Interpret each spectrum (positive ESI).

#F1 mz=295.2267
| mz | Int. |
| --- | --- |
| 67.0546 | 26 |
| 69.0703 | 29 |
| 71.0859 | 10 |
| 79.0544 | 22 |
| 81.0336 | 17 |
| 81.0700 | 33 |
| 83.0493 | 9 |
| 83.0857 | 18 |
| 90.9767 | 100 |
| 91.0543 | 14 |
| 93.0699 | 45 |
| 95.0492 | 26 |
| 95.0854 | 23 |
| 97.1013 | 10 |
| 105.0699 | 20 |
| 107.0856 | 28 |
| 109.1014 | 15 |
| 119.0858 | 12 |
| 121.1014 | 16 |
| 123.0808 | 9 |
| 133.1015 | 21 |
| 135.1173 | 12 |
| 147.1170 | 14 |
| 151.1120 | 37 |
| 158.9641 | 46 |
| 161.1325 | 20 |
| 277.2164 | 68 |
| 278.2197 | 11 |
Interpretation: Ion C18H31O3+, likely [M+H]+ of C18H30O3; structure open. RT = 5.7 min.
Peak assignments: 277.2164 C18H29O2+ | 161.1325 C12H17+ | 151.1120 C10H15O+ | 147.1170 C11H15+ | 135.1173 C10H15+ | 133.1015 C10H13+ | 123.0808 C8H11O+ | 121.1014 C9H13+ | 119.0858 C9H11+ | 109.1014 C8H13+ | 107.0856 C8H11+ | 105.0699 C8H9+ | 97.1013 C7H13+ | 95.0854 C7H11+ | 95.0492 C6H7O+ | 93.0699 C7H9+ | 91.0543 C7H7+ | 83.0857 C6H11+ | 83.0493 C5H7O+ | 81.0700 C6H9+ | 81.0336 C5H5O+ | 79.0544 C6H7+ | 71.0859 C5H11+ | 69.0703 C5H9+ | 67.0546 C5H7+

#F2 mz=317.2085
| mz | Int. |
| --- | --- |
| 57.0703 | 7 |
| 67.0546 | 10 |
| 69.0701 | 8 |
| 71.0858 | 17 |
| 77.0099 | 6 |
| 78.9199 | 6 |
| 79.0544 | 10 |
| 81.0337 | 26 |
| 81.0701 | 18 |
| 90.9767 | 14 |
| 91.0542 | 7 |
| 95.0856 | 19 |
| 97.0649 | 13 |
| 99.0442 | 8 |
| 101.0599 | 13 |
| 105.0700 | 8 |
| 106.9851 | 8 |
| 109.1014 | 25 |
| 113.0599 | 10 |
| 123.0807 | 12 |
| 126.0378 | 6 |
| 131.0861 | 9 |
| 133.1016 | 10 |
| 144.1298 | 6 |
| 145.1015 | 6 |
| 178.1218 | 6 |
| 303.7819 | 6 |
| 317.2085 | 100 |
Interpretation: Ion C18H30NaO3+, likely [M+Na]+ of C18H30O3; structure open. This scan alone may not settle the call. RT = 5.6 min.
Peak assignments: 317.2085 precursor | 145.1015 C11H13+ | 133.1016 C10H13+ | 131.0861 C10H11+ | 123.0807 C8H11O+ | 113.0599 C6H9O2+ | 109.1014 C8H13+ | 105.0700 C8H9+ | 101.0599 C5H9O2+ | 99.0442 C5H7O2+ | 97.0649 C6H9O+ | 95.0856 C7H11+ | 91.0542 C7H7+ | 81.0701 C6H9+ | 81.0337 C5H5O+ | 79.0544 C6H7+ | 71.0858 C5H11+ | 69.0701 C5H9+ | 67.0546 C5H7+ | 57.0703 C4H9+

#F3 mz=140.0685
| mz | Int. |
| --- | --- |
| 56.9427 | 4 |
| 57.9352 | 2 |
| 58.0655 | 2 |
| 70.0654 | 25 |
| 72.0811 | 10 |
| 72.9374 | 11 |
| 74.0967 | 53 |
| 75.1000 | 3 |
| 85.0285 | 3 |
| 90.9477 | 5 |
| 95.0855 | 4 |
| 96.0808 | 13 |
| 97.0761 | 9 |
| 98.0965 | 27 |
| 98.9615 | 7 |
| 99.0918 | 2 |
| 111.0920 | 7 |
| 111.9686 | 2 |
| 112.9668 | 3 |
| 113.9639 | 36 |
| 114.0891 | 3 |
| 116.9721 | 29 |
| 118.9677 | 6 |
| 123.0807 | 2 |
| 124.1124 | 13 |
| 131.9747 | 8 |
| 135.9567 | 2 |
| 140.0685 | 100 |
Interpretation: Small ions: 72.0811 C4H10N+, 70.0654 C4H8N+. RT = 5.7 min

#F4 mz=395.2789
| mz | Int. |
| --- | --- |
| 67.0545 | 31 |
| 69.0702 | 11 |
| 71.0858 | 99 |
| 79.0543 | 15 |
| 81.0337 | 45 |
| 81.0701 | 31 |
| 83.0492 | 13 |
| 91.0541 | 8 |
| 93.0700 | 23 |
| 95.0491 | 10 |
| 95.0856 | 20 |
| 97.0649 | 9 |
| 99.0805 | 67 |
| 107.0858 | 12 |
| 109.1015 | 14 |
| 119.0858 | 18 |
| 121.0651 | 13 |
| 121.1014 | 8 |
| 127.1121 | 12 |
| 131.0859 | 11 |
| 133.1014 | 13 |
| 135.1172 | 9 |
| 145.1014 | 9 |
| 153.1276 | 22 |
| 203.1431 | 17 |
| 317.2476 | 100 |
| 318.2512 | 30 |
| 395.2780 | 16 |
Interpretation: Tentative composition C23H39O5+. This ion alone may not settle the call. RT = 5.6 min.
Peak assignments: 395.2780 precursor | 317.2476 C21H33O2+ | 203.1431 C14H19O+ | 153.1276 C10H17O+ | 145.1014 C11H13+ | 135.1172 C10H15+ | 133.1014 C10H13+ | 131.0859 C10H11+ | 127.1121 C8H15O+ | 121.1014 C9H13+ | 121.0651 C8H9O+ | 119.0858 C9H11+ | 109.1015 C8H13+ | 107.0858 C8H11+ | 99.0805 C6H11O+ | 97.0649 C6H9O+ | 95.0856 C7H11+ | 95.0491 C6H7O+ | 93.0700 C7H9+ | 91.0541 C7H7+ | 83.0492 C5H7O+ | 81.0701 C6H9+ | 81.0337 C5H5O+ | 79.0543 C6H7+ | 71.0858 C5H11+ | 69.0702 C5H9+ | 67.0545 C5H7+

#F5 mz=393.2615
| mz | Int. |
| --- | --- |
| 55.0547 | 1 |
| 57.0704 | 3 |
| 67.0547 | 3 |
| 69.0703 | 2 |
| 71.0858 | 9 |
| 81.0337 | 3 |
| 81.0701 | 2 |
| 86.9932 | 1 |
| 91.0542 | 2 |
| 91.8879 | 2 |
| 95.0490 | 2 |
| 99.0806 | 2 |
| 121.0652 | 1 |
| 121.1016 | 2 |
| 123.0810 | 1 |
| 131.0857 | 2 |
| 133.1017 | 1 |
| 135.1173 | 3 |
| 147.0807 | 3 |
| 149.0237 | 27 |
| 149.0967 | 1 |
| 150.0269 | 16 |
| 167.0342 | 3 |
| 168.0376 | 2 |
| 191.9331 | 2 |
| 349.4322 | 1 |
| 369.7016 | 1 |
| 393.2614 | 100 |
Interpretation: Composition C21H38NaO5+; not identified further. This ion alone may not settle the call. RT = 5.5 min

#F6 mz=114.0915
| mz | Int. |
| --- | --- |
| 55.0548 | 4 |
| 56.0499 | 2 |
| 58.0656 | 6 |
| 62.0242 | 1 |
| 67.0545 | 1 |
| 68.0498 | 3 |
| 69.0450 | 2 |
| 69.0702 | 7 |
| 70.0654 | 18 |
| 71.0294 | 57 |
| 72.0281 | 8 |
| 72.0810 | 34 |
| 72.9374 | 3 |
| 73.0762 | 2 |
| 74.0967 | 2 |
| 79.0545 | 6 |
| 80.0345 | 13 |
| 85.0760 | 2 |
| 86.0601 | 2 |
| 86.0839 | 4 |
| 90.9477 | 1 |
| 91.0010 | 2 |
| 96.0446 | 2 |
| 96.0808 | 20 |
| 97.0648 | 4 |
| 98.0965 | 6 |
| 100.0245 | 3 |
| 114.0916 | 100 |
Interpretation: Ion C6H12NO+, likely [M+H]+ of C6H11NO; structure open. RT = 5.7 min

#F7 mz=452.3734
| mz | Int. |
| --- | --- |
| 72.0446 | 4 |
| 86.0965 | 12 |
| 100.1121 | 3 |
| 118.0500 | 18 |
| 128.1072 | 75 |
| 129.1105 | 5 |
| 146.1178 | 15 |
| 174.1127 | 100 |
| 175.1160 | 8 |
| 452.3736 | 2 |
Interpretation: Tentative composition C27H50NO4+. Class: Steroids and steroid derivatives. This scan alone may not settle the call. RT = 5.7 min.
Peak assignments: 452.3736 precursor | 174.1127 C8H16NO3+

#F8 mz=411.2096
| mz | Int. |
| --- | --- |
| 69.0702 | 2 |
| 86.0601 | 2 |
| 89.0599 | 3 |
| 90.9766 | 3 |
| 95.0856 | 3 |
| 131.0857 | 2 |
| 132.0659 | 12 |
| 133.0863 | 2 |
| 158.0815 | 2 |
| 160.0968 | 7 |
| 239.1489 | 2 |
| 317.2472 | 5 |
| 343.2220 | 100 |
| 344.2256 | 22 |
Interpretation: Small ions: 160.0968 C7H14NO3+, 132.0659 C5H10NO3+. RT = 5.6 min

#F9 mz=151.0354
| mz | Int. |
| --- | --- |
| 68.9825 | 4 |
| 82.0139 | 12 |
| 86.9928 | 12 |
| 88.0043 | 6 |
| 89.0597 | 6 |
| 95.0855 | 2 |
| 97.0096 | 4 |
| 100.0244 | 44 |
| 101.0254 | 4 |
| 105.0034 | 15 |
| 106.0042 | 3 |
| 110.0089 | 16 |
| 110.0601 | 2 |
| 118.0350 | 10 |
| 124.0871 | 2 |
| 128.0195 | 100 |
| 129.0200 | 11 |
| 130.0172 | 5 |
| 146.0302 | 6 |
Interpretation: Likely magnesium adduct ion: MgC5H7N2O2+. RT = 5.7 min

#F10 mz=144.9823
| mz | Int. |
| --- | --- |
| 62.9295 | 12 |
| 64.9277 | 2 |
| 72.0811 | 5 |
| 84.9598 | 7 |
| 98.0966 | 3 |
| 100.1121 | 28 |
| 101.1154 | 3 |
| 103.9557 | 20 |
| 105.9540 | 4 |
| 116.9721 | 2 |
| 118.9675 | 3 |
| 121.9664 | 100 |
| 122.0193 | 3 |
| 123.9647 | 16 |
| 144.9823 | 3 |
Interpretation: Reads as inorganic or metal-containing ion. RT = 5.7 min

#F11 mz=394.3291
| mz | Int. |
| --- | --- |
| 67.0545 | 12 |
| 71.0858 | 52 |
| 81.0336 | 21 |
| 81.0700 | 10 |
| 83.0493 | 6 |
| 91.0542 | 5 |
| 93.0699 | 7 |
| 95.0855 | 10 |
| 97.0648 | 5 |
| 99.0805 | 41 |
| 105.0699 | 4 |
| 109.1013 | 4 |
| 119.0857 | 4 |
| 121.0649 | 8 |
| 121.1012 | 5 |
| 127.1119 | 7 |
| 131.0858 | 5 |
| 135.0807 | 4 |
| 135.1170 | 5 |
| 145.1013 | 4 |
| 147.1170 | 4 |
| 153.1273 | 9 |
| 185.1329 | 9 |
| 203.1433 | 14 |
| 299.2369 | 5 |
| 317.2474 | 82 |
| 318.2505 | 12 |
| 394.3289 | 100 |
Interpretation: Tentative composition C22H45NNaO3+. This ion alone may not settle the call. RT = 5.6 min.
Peak assignments: 394.3289 precursor | 153.1273 C10H17O+ | 147.1170 C11H15+ | 145.1013 C11H13+ | 135.1170 C10H15+ | 135.0807 C9H11O+ | 131.0858 C10H11+ | 127.1119 C8H15O+ | 121.1012 C9H13+ | 121.0649 C8H9O+ | 119.0857 C9H11+ | 109.1013 C8H13+ | 105.0699 C8H9+ | 99.0805 C6H11O+ | 97.0648 C6H9O+ | 95.0855 C7H11+ | 93.0699 C7H9+ | 91.0542 C7H7+ | 83.0493 C5H7O+ | 81.0700 C6H9+ | 81.0336 C5H5O+ | 71.0858 C5H11+ | 67.0545 C5H7+

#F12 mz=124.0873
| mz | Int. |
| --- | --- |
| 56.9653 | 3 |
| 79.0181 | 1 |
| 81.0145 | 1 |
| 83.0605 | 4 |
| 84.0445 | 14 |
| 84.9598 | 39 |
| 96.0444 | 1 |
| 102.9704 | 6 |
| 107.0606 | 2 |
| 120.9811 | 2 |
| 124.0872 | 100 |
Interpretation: Tentative composition C6H10N3+. The call may need more than this one scan. RT = 5.5 min

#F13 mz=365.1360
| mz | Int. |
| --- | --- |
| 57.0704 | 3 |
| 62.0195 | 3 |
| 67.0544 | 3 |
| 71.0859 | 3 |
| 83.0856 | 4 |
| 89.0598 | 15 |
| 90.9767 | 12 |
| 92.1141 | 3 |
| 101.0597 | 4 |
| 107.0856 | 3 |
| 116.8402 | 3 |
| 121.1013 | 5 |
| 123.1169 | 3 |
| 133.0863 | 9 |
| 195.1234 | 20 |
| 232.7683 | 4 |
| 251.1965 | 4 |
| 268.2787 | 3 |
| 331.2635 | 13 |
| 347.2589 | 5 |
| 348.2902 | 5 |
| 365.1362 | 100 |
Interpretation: Tentative composition C20H22NaO5+. This scan alone may not settle the call. RT = 5.7 min

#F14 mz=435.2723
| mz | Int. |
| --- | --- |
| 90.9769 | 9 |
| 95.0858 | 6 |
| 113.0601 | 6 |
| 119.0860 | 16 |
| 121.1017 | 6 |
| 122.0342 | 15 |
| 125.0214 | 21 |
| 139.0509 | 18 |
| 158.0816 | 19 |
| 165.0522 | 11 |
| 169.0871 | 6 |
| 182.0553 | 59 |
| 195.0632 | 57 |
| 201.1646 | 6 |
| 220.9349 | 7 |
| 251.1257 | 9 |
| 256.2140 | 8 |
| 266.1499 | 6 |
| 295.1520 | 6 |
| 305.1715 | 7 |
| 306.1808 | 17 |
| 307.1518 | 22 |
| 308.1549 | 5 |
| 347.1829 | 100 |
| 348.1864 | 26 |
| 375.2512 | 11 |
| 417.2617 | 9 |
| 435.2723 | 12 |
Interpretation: Ion C23H40NaO6+, likely [M+Na]+ of C23H40O6; structure open. This scan alone may not settle the call. RT = 5.6 min.
Peak assignments: 435.2723 precursor | 417.2617 C23H38NaO5+ | 375.2512 C21H36NaO4+ | 347.1829 C18H28NaO5+ | 307.1518 C15H24NaO5+ | 295.1520 C14H24NaO5+ | 251.1257 C12H20NaO4+ | 201.1646 C15H21+ | 195.0632 C8H12NaO4+ | 169.0871 C9H13O3+ | 165.0522 C7H10NaO3+ | 125.0214 C4H6NaO3+ | 121.1017 C9H13+ | 119.0860 C9H11+ | 113.0601 C6H9O2+ | 95.0858 C7H11+

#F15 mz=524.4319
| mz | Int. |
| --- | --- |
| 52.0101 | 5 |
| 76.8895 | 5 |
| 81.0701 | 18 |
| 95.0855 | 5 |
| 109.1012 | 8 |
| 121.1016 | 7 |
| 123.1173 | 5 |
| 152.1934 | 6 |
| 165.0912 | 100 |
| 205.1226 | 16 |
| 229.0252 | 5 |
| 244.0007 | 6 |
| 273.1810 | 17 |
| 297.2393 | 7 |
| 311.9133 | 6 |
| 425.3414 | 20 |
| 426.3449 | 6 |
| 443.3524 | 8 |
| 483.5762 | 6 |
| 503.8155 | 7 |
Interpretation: Tentative composition C31H58NO5+. This scan alone may not settle the call. RT = 5.5 min.
Peak assignments: 443.3524 C29H47O3+ | 425.3414 C29H45O2+ | 205.1226 C13H17O2+ | 165.0912 C10H13O2+ | 123.1173 C9H15+ | 121.1016 C9H13+ | 109.1012 C8H13+ | 95.0855 C7H11+ | 81.0701 C6H9+

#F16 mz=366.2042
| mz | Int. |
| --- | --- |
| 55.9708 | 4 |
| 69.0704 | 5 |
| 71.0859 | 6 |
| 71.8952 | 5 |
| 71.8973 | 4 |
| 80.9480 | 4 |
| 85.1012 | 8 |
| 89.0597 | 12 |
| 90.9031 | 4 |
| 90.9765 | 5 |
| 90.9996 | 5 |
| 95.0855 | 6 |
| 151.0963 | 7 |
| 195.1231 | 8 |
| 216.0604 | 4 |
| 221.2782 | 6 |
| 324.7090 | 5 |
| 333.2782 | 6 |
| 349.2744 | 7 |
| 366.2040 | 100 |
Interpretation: Composition C21H29NNaO3+; not identified further. This ion alone may not settle the call. RT = 5.7 min

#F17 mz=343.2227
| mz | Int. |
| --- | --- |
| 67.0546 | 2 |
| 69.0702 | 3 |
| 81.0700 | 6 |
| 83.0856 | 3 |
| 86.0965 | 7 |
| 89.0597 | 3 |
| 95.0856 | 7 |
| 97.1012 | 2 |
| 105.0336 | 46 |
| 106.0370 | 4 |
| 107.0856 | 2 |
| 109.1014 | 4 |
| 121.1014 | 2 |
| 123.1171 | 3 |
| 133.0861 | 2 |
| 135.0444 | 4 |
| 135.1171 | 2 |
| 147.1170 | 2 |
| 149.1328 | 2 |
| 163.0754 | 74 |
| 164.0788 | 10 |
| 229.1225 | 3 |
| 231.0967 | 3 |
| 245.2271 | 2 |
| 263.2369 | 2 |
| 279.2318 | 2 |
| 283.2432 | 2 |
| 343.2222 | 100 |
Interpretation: Small ions: 95.0856 C7H11+, 86.0965 C5H12N+, 81.0700 C6H9+. Formula candidates: C17H31N2O5+, score 0.44. RT = 5.6 min

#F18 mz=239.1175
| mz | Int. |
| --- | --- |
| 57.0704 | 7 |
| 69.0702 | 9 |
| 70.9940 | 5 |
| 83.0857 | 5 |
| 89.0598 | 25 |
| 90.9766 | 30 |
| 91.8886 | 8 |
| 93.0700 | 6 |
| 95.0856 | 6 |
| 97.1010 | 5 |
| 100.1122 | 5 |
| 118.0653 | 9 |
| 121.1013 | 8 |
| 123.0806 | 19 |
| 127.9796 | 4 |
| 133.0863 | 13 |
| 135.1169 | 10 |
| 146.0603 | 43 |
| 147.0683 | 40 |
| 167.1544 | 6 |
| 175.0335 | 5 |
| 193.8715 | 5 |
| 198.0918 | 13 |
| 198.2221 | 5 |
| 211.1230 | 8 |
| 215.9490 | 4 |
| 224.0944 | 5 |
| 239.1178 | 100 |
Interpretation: Tentative composition C15H15N2O+. This scan alone may not settle the call. RT = 5.7 min.
Peak assignments: 239.1178 precursor | 224.0944 C14H12N2O+• | 211.1230 C14H15N2+ | 198.0918 C13H12NO+ | 147.0683 C9H9NO+• | 146.0603 C9H8NO+ | 123.0806 C8H11O+ | 118.0653 C8H8N+ | 95.0856 C7H11+ | 93.0700 C7H9+ | 69.0702 C5H9+ | 57.0704 C4H9+

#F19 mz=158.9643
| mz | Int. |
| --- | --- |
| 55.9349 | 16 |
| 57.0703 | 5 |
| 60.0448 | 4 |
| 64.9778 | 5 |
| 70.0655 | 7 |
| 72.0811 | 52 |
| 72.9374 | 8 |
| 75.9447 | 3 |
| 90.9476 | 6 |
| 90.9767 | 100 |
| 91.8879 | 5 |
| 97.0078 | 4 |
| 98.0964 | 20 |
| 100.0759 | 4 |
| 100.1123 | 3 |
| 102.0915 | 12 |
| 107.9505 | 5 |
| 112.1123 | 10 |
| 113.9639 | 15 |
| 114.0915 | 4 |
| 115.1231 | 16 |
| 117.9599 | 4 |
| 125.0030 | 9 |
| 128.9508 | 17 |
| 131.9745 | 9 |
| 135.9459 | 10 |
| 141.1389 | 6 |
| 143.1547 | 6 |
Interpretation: Reads as inorganic or metal-containing ion. This scan alone may not settle the call. RT = 5.6 min
